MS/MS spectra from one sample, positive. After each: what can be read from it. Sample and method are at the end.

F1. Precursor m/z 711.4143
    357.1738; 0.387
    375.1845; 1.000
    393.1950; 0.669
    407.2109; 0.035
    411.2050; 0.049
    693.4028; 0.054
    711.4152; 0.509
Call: Formula candidates: C40H60N2O7P+ (97% of fragment height); C38H63O10S+ (97% of fragment height). Elutes at 13.1 min. CE 32.

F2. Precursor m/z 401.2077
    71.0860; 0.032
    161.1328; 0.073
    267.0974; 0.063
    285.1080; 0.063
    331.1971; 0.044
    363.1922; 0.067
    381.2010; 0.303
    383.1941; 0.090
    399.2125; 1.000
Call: Neutral losses: HF to 381.2010. By mass alone: 161.1328 C12H17+. Elutes at 13.2 min. CE 32.

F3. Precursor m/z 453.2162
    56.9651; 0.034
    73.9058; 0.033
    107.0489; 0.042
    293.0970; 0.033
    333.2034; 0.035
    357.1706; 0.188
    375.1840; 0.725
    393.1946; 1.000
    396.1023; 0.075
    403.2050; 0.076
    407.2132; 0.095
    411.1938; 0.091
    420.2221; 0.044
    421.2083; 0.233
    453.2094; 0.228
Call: Neutral losses: C2H4O2 to 393.1946. Formula candidates: C21H33N4O5S+ (55% of fragment height). Elutes at 13.2 min. CE 32.

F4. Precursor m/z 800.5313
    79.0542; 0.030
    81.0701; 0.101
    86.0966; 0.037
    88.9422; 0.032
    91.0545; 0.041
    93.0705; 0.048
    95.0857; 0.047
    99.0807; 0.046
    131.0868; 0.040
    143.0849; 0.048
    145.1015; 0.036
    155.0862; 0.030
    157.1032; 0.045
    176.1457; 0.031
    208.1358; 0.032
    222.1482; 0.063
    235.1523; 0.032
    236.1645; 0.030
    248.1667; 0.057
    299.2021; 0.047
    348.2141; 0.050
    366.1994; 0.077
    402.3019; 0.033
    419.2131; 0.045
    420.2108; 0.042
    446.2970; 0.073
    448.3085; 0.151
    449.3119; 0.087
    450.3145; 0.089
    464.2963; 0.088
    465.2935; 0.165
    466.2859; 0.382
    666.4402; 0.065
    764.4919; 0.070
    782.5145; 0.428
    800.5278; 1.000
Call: By mass alone: 155.0862 C12H11+, 145.1015 C11H13+, 99.0807 C6H11O+, 95.0857 C7H11+, 93.0705 C7H9+, 91.0545 C7H7+, 86.0966 C5H12N+, 81.0701 C6H9+, 79.0542 C6H7+. Elutes at 13.2 min. CE 32.

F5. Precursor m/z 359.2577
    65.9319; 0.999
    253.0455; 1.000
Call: Ion formula C23H35O3+; adduct and structure open. A better scan would help confirm this. The spectrum may be mixed. Elutes at 13.2 min. CE 32.

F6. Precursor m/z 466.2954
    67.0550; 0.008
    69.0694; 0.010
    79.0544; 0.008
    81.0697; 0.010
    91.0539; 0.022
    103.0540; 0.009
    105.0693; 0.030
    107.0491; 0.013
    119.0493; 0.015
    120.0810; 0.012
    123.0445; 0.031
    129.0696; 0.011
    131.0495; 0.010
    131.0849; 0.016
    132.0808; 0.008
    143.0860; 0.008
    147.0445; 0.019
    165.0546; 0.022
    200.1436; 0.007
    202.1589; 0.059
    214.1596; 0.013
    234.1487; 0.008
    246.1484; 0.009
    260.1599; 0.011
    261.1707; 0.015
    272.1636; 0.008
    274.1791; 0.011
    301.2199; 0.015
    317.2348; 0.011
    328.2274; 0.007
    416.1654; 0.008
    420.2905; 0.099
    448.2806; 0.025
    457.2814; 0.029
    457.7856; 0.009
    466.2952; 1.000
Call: C29H40NO4+; most likely C29H39NO4 as [M+H]+. No structure assigned. Confidence 0.79. Elutes at 13.2 min. CE 32.
Peaks:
  67.0550 = C5H7+
  69.0694 = C5H9+
  79.0544 = C6H7+
  81.0697 = C6H9+
  91.0539 = C7H7+
  103.0540 = C8H7+
  105.0693 = C8H9+
  107.0491 = C7H7O+
  119.0493 = C8H7O+
  120.0810 = C8H10N+
  123.0445 = C7H7O2+
  129.0696 = C10H9+
  131.0495 = C9H7O+
  131.0849 = C10H11+
  132.0808 = C9H10N+
  143.0860 = C11H11+
  147.0445 = C9H7O2+
  165.0546 = C9H9O3+
  200.1436 = C14H18N+
  202.1589 = C14H20N+
  214.1596 = C15H20N+
  234.1487 = C14H20NO2+
  246.1484 = C15H20NO2+
  317.2348 = C20H31NO2+•
  328.2274 = C21H30NO2+ (C8H10O2 lost)
  420.2905 = C28H38NO2+ (CH2O2 lost)
  466.2952 = C29H40NO4+ (precursor)

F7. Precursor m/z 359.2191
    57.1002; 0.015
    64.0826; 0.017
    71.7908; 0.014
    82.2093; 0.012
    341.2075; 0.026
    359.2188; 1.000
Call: Ion formula C20H32NaO4+; adduct and structure open. A better scan would help confirm this. Elutes at 13.2 min. CE 32.

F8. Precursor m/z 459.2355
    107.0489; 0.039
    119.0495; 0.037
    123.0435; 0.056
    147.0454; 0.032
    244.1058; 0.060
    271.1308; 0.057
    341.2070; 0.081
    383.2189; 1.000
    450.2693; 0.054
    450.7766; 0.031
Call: Ion formula probably C24H36NaO7+. Confidence 0.79. Elutes at 13.2 min. CE 32.
Peaks:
  123.0435 = C7H7O2+
  271.1308 = C15H20NaO3+ (C9H16O4 lost)
  383.2189 = C22H32NaO4+ (C2H4O3 lost)

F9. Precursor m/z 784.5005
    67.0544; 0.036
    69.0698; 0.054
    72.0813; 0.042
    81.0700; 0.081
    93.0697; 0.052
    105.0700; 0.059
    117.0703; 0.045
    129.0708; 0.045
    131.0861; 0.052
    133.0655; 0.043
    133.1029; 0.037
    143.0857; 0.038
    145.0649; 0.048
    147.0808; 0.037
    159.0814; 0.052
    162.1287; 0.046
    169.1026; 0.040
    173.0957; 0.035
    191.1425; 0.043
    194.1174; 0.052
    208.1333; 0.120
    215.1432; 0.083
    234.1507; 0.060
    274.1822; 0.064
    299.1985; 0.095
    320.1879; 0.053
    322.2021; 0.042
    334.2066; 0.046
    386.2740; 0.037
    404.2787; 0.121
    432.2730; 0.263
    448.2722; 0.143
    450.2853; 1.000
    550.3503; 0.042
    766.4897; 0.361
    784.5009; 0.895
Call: Neutral losses: H2O to 766.4897. By mass alone: 131.0861 C10H11+, 105.0700 C8H9+, 93.0697 C7H9+, 81.0700 C6H9+, 69.0698 C5H9+. Elutes at 13.2 min. CE 32.

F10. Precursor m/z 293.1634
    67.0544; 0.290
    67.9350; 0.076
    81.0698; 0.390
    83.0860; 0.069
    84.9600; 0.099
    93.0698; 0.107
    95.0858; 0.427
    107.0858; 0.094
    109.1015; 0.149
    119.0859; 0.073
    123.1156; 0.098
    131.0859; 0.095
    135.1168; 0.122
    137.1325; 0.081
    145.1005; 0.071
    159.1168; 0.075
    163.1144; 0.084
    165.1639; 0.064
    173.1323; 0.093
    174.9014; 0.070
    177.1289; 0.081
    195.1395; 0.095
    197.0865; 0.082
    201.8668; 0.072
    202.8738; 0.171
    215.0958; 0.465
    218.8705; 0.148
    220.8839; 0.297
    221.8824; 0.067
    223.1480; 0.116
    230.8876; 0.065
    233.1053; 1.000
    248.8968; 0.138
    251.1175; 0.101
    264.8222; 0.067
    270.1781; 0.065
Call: Neutral losses: C3H6 to 251.1175. By mass alone: 173.1323 C13H17+, 159.1168 C12H15+, 137.1325 C10H17+, 135.1168 C10H15+, 131.0859 C10H11+, 119.0859 C9H11+, 109.1015 C8H13+, 107.0858 C8H11+, 95.0858 C7H11+, 93.0698 C7H9+, 83.0860 C6H11+, 81.0698 C6H9+, 67.0544 C5H7+. Elutes at 13.3 min. CE 32.

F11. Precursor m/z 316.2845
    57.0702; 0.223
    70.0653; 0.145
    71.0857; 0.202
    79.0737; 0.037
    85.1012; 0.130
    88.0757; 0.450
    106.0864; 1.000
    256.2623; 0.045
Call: C18H38NO3+; most likely C18H37NO3 as [M+H]+. No structure assigned. Confidence 0.70. The spectrum may be mixed. Elutes at 13.3 min. CE 32.
Candidates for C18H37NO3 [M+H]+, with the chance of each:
  0.25 N,N-bis(2-hydroxyethyl)tetradecanamide, CCCCCCCCCCCCCC(=O)N(CCO)CCO
  0.75 other
Peaks:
  57.0702 = C4H9+
  70.0653 = C4H8N+
  71.0857 = C5H11+
  85.1012 = C6H13+
  88.0757 = C4H10NO+
  106.0864 = C4H12NO2+

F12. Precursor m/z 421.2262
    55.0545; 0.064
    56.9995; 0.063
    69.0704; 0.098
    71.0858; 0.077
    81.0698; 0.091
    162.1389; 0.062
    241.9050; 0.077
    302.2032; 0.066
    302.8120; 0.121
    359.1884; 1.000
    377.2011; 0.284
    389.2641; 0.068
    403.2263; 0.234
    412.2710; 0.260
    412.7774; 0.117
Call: By mass alone: 81.0698 C6H9+, 71.0858 C5H11+, 69.0704 C5H9+, 55.0545 C4H7+. Elutes at 13.3 min. CE 32.

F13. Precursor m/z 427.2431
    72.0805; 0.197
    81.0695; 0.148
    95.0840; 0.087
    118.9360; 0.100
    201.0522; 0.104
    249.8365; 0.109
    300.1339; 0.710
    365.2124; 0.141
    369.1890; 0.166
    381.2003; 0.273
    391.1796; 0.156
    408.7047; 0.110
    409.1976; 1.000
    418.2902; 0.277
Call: By mass alone: 81.0695 C6H9+, 72.0805 C4H10N+. The spectrum may be mixed. Elutes at 13.3 min. CE 32.

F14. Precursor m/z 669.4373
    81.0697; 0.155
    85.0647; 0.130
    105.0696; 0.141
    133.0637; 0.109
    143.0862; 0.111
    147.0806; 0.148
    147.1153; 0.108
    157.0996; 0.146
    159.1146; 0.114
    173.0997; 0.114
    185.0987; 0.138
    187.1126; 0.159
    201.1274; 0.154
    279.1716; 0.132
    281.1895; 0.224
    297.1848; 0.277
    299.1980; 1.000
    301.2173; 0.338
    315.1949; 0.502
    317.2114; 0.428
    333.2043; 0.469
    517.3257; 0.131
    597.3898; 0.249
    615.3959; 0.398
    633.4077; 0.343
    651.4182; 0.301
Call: By mass alone: 143.0862 C11H11+, 105.0696 C8H9+, 85.0647 C5H9O+, 81.0697 C6H9+. Elutes at 13.3 min. CE 32.

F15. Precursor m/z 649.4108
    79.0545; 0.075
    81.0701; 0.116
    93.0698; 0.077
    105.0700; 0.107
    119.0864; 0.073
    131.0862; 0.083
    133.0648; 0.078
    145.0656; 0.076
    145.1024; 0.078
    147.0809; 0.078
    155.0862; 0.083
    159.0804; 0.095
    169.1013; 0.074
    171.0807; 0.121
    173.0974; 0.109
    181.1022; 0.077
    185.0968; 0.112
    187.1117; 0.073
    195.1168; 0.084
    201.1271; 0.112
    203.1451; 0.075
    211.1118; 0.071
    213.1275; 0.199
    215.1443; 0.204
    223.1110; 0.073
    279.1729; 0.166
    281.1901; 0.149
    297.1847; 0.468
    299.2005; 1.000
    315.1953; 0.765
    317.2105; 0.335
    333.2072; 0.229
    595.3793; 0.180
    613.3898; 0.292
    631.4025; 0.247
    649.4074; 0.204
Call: Ion formula probably C40H57O7+. A better scan would help confirm this. Confidence 0.69. Elutes at 13.4 min. CE 32.
Peaks:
  79.0545 = C6H7+
  81.0701 = C6H9+
  93.0698 = C7H9+
  105.0700 = C8H9+
  119.0864 = C9H11+
  131.0862 = C10H11+
  133.0648 = C9H9O+
  145.0656 = C10H9O+
  147.0809 = C10H11O+
  155.0862 = C12H11+
  159.0804 = C11H11O+
  169.1013 = C13H13+
  171.0807 = C12H11O+
  181.1022 = C14H13+
  185.0968 = C13H13O+
  187.1117 = C13H15O+
  195.1168 = C15H15+
  201.1271 = C14H17O+
  211.1118 = C15H15O+
  213.1275 = C15H17O+
  281.1901 = C20H25O+
  297.1847 = C20H25O2+
  299.2005 = C20H27O2+
  315.1953 = C20H27O3+
  317.2105 = C20H29O3+
  333.2072 = C20H29O4+
  595.3793 = C40H51O4+ (3 H2O lost)
  613.3898 = C40H53O5+ (2 H2O lost)
  649.4074 = C40H57O7+ (precursor)

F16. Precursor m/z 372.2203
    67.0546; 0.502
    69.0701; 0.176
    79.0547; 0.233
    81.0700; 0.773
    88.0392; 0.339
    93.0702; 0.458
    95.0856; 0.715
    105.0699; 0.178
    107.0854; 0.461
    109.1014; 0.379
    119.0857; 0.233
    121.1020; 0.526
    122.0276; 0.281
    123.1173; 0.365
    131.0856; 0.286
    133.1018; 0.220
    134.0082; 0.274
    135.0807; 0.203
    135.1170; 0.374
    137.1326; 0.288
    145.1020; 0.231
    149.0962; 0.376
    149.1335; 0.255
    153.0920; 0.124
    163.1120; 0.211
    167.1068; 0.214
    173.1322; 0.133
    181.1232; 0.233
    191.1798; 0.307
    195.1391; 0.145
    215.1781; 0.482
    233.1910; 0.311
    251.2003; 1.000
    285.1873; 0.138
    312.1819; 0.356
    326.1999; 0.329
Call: By mass alone: 173.1322 C13H17+, 163.1120 C11H15O+, 149.0962 C10H13O+, 137.1326 C10H17+, 135.1170 C10H15+, 135.0807 C9H11O+, 133.1018 C10H13+, 131.0856 C10H11+, 123.1173 C9H15+, 119.0857 C9H11+, 109.1014 C8H13+, 107.0854 C8H11+, 105.0699 C8H9+, 95.0856 C7H11+, 93.0702 C7H9+, 88.0392 C3H6NO2+, 81.0700 C6H9+, 79.0547 C6H7+, 69.0701 C5H9+, 67.0546 C5H7+. Formula candidates: C19H34NO4S+ (80% of fragment height). Elutes at 13.4 min. CE 32.

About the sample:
Species: Homo sapiens
Acquired on: Thermo Q Exactive HF-X Orbitrap
Clinical group: low semen quality
Birth outcome: Live birth
Material: seminal plasma
This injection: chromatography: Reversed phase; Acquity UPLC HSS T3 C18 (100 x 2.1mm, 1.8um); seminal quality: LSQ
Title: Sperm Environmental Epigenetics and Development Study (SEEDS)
